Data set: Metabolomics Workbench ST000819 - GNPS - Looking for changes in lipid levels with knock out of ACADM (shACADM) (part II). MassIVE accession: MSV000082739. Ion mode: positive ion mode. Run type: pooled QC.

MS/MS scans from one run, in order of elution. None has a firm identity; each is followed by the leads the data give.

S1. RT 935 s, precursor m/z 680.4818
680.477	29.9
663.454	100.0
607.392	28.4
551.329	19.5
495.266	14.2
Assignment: Likely Tris(2,4-di-tert-butylphenyl)phosphate, CC(C)(C)c1ccc(OP(=O)(Oc2ccc(C(C)(C)C)cc2C(C)(C)C)Oc2ccc(C(C)(C)C)cc2C(C)(C)C)c(C(C)(C)C)c1 (C42H63O4P, [M+NH4]+). Class: Organic phosphoric acids and derivatives. Confidence 0.73.
Assigned peaks: 680.477 C42H67NO4P+ (precursor) | 663.454 C42H64O4P+ loss of NH3 | 607.392 C38H56O4P+ loss of C4H11N | 551.329 C34H48O4P+ | 495.266 C30H40O4P+
Chance of each structure for C42H63O4P [M+NH4]+: Tris(2,4-di-tert-butylphenyl)phosphate, CC(C)(C)c1ccc(OP(=O)(Oc2ccc(C(C)(C)C)cc2C(C)(C)C)Oc2ccc(C(C)(C)C)cc2C(C)(C)C)c(C(C)(C)C)c1, p=73% | not listed, p=27%

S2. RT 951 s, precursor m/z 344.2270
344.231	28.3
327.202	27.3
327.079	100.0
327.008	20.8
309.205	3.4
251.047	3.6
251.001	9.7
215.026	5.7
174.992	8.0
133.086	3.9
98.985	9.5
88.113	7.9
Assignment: Ion formula probably C14H34NO8+. This spectrum alone may not be enough to confirm it. Some main peaks are unassigned, so the spectrum may be mixed.

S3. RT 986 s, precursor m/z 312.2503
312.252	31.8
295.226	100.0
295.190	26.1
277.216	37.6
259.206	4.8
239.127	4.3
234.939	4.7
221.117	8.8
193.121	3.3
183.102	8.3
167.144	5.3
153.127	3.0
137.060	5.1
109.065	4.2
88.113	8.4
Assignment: Ion formula probably C18H34NO3+. Confidence 0.77.
Assigned peaks: 312.252 C18H34NO3+ (precursor) | 295.226 C18H31O3+ loss of NH3 | 277.216 C18H29O2+ loss of H2O + NH3 | 259.206 C18H27O+ loss of 2 H2O + NH3 | 183.102 C10H15O3+ | 167.144 C11H19O+ | 137.060 C8H9O2+ | 109.065 C7H9O+ | 88.113 C5H14N+

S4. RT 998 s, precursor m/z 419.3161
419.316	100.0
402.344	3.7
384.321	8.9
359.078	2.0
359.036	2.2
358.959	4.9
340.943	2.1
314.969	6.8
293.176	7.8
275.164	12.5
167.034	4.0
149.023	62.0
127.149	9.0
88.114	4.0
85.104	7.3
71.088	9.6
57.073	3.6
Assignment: Candidate ion formulas, none certain: C26H43O4+ (score 0.53, explains 40%). If right, neutral C26H42O4, [M+H]+. If C26H43O4+: peaks explained: 293.176 C17H25O4+, 275.164 C17H23O3+, 167.034 C8H7O4+, 149.023 C8H5O3+, 127.149 C9H19+. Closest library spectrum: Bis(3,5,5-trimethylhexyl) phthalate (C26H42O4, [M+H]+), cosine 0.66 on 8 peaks; too weak to name it.

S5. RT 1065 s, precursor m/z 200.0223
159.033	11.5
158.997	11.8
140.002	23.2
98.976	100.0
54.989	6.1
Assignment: Likely calcium adduct ion: CaC6H10NO4+. Confidence 0.80.

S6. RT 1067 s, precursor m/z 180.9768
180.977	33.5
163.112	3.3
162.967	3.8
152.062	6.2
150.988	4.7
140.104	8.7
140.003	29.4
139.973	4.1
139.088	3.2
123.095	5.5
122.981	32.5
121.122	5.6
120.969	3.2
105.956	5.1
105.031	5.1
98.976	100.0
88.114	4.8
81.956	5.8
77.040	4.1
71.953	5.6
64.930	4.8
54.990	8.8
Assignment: Likely inorganic or metal-containing ion. Confidence 0.80.

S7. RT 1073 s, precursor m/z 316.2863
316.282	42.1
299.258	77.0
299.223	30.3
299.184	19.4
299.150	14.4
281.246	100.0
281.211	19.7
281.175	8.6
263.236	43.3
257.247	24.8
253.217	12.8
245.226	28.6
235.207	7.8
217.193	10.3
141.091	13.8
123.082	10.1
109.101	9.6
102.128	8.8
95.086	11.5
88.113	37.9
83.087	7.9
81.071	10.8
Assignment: By mass alone: 109.101 C8H13+, 102.128 C6H16N+, 95.086 C7H11+, 88.113 C5H14N+. No formula scored well. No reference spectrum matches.

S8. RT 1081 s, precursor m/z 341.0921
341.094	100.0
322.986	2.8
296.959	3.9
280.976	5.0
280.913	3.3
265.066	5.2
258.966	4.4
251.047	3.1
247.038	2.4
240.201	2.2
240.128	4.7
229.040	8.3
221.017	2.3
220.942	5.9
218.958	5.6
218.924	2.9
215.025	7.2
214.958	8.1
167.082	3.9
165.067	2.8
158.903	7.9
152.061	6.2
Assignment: Ion formula probably C19H18O4P+.
